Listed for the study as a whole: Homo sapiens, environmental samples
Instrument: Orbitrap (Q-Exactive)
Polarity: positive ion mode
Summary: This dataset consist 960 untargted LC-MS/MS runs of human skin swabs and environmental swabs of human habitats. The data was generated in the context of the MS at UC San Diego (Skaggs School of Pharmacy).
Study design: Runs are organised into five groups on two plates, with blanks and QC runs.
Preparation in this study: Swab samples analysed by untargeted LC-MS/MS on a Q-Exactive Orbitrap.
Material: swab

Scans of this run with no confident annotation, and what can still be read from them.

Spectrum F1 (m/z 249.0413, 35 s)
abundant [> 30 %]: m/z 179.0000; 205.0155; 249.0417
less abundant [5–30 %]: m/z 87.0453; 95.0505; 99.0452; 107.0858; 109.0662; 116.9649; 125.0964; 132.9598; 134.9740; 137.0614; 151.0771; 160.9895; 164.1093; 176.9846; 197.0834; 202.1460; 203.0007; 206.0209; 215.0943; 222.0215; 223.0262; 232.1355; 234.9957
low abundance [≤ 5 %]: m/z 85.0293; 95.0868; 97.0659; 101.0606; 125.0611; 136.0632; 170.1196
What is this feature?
Losses from the precursor: C2H6O to 203.0007. Low-mass fragments fit 107.0858 C8H11+. No formula scored well. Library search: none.

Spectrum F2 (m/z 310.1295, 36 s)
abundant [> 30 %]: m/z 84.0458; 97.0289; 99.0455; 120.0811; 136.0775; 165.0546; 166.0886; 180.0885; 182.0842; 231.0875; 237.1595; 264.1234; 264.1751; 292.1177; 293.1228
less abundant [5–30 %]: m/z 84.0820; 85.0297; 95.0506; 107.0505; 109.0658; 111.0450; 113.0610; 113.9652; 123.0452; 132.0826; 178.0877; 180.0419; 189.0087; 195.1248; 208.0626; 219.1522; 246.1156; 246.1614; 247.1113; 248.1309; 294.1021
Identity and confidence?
Losses from the precursor: CH2O2 to 264.1234, C5H8O4 to 178.0877, C8H13NO5 to 107.0505. Low-mass fragments fit 120.0811 C8H10N+, 97.0289 C5H5O2+. Commonly read as 120.0811 (phenylalanine immonium), though other structures fit. No formula scored well. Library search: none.

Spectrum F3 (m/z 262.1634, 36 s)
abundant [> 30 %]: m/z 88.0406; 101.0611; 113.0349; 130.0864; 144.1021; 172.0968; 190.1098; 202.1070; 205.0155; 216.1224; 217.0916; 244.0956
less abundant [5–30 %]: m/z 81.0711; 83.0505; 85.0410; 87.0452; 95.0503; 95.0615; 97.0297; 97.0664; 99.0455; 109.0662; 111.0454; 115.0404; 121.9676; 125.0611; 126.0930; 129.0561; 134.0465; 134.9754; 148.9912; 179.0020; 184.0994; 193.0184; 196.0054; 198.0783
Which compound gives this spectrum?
Best ion formula, uncertain: C12H24NO5+. This scan alone may not settle the call.
